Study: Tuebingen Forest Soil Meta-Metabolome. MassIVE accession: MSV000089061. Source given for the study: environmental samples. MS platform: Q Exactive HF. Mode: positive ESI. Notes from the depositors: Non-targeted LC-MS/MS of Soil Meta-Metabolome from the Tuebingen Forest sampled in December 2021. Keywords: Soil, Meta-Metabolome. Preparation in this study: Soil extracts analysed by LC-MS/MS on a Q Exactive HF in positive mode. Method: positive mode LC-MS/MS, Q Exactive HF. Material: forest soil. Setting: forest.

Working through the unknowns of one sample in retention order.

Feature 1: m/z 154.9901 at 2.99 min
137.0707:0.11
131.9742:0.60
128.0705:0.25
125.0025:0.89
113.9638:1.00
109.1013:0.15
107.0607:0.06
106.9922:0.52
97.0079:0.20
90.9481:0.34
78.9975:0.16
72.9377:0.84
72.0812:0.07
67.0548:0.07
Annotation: Probably not a sample metabolite as such: iron adduct ion, FeC4H7N2O+.

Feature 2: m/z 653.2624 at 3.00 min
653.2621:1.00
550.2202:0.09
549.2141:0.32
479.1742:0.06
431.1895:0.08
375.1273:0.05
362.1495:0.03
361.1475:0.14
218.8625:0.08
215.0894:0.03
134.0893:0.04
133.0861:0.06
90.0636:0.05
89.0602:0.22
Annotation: C26H46NaO17+; most likely C26H46O17 as [M+Na]+. No structure assigned. Class: Organooxygen compounds.
Peak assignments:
  m/z 89.0602 C4H9O2+
  m/z 215.0894 C8H16NaO5+
  m/z 361.1475 C14H26NaO9+
  m/z 375.1273 C14H24NaO10+
  m/z 431.1895 C18H32NaO10+
  m/z 479.1742 C18H32NaO13+ (loss of C8H14O4)
  m/z 653.2621 C26H46NaO17+ (precursor)

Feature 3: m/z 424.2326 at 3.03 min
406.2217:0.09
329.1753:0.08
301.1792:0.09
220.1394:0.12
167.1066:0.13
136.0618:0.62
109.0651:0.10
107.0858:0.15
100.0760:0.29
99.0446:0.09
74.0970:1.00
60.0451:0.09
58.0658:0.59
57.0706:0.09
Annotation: Low-mass fragments fit 109.0651 C7H9O+, 107.0858 C8H11+, 100.0760 C5H10NO+, 99.0446 C5H7O2+.

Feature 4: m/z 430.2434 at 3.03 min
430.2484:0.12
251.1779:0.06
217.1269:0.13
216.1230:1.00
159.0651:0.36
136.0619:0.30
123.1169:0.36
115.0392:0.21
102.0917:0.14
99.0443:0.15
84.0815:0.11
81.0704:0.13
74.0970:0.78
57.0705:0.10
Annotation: Tentatively COC(=O)CCC(=O)OCCN1C(C)(C)CC(OC(=O)CCC(=O)OC)CC1(C)C or a related isomer (C21H35NO8, [M+H]+).
Peak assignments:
  m/z 57.0705 C4H9+
  m/z 74.0970 C4H12N+
  m/z 81.0704 C6H9+
  m/z 84.0815 C5H10N+
  m/z 99.0443 C5H7O2+
  m/z 102.0917 C5H12NO+
  m/z 115.0392 C5H7O3+
  m/z 159.0651 C7H11O4+
  m/z 216.1230 C10H18NO4+
  m/z 430.2484 C21H36NO8+ (precursor)
Structure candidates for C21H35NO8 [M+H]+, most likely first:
  COC(=O)CCC(=O)OCCN1C(C)(C)CC(OC(=O)CCC(=O)OC)CC1(C)C (0.30)
  CC1(C)CC(OC(=O)CCCC(=O)O)CC(C)(C)N1CCOC(=O)CCCC(=O)O (in silico) (0.09)
  not listed (0.61)

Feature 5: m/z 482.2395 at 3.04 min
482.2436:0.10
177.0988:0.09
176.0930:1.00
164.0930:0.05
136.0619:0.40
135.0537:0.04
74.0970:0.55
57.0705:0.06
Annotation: Low-mass fragments fit 74.0970 C4H12N+.

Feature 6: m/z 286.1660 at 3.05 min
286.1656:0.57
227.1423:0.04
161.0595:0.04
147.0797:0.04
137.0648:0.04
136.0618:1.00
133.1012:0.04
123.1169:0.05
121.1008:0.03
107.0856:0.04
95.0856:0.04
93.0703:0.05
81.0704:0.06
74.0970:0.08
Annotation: Low-mass fragments fit 81.0704 C6H9+, 74.0970 C4H12N+.

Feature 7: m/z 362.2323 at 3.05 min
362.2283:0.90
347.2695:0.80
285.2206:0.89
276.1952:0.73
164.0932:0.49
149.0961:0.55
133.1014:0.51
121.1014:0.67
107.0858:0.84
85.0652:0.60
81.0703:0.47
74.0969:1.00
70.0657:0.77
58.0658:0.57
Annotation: Ion formula probably C21H32NO4+.
Peak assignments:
  m/z 58.0658 C3H8N+
  m/z 70.0657 C4H8N+
  m/z 74.0969 C4H12N+
  m/z 81.0703 C6H9+
  m/z 85.0652 C5H9O+
  m/z 107.0858 C8H11+
  m/z 149.0961 C10H13O+
  m/z 276.1952 C17H26NO2+ (loss of C4H6O2)

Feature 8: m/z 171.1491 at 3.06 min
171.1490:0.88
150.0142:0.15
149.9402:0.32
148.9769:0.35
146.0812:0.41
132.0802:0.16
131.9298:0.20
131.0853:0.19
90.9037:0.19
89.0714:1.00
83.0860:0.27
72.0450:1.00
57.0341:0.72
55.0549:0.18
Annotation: C9H19N2O+; most likely C9H18N2O as [M+H]+. No structure assigned.
Peak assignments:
  m/z 55.0549 C4H7+ (loss of C5H12N2O)
  m/z 57.0341 C3H5O+ (loss of C6H14N2)
  m/z 72.0450 C3H6NO+ (loss of C6H13N)
  m/z 83.0860 C6H11+ (loss of C3H8N2O)
  m/z 89.0714 C3H9N2O+ (loss of C6H10)
  m/z 171.1490 C9H19N2O+ (precursor)

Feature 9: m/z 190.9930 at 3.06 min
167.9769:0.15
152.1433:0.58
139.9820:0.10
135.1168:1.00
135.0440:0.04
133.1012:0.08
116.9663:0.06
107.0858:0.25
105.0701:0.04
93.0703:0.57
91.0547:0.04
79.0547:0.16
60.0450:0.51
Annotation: Likely inorganic or metal-containing ion. A better scan would help confirm this.

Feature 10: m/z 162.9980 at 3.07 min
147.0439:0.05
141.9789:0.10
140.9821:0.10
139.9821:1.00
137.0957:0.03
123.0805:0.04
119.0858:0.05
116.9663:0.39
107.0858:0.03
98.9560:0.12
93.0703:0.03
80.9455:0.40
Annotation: Likely inorganic or metal-containing ion.

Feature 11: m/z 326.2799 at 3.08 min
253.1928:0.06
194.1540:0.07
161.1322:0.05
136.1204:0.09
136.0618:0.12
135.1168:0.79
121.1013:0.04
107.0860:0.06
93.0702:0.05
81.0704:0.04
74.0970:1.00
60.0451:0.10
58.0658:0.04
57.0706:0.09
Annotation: Low-mass fragments fit 107.0860 C8H11+, 93.0702 C7H9+.

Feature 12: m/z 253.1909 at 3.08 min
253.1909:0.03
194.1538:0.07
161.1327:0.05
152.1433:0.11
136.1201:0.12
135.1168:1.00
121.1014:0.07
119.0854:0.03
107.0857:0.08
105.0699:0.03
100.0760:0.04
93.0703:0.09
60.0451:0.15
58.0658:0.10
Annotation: Ion formula probably C14H25N2O2+.
Peak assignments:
  m/z 58.0658 C3H8N+ (loss of C11H17NO2)
  m/z 60.0451 C2H6NO+ (loss of C12H19NO)
  m/z 93.0703 C7H9+ (loss of C7H16N2O2)
  m/z 107.0857 C8H11+ (loss of C6H14N2O2)
  m/z 152.1433 C10H18N+ (loss of C4H7NO2)
  m/z 161.1327 C12H17+ (loss of C2H8N2O2)
  m/z 194.1538 C12H20NO+ (loss of C2H5NO)
  m/z 253.1909 C14H25N2O2+ (precursor)

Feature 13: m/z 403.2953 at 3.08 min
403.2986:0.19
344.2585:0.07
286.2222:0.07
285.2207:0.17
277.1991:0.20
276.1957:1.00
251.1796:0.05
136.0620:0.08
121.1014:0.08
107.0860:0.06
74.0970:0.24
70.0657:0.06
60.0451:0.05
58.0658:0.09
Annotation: Ion formula probably C24H39N2O3+. Another ion of the same compound would help confirm this.
Peak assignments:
  m/z 58.0658 C3H8N+
  m/z 60.0451 C2H6NO+
  m/z 70.0657 C4H8N+
  m/z 74.0970 C4H12N+
  m/z 107.0860 C8H11+
  m/z 276.1957 C17H26NO2+ (loss of C7H13NO)
  m/z 285.2207 C20H29O+ (loss of C4H10N2O2)
  m/z 344.2585 C22H34NO2+ (loss of C2H5NO)
  m/z 403.2986 C24H39N2O3+ (precursor)

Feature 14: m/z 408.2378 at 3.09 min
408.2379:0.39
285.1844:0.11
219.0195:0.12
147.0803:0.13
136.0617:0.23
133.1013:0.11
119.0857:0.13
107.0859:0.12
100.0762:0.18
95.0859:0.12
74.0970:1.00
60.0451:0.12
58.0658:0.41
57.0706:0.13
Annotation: Ion formula probably C22H34NO6+.
Peak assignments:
  m/z 57.0706 C4H9+
  m/z 58.0658 C3H8N+
  m/z 60.0451 C2H6NO+
  m/z 74.0970 C4H12N+
  m/z 95.0859 C7H11+
  m/z 100.0762 C5H10NO+
  m/z 107.0859 C8H11+
  m/z 119.0857 C9H11+
  m/z 147.0803 C10H11O+
  m/z 285.1844 C19H25O2+ (loss of C3H9NO4)
  m/z 408.2379 C22H34NO6+ (precursor)

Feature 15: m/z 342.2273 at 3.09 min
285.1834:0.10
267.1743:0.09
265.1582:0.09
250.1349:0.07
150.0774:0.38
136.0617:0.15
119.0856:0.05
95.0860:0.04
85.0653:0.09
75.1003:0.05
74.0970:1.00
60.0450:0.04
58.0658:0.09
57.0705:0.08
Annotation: Ion formula probably C18H32NO5+.
Peak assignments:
  m/z 57.0705 C4H9+
  m/z 85.0653 C5H9O+
  m/z 95.0860 C7H11+
  m/z 119.0856 C9H11+
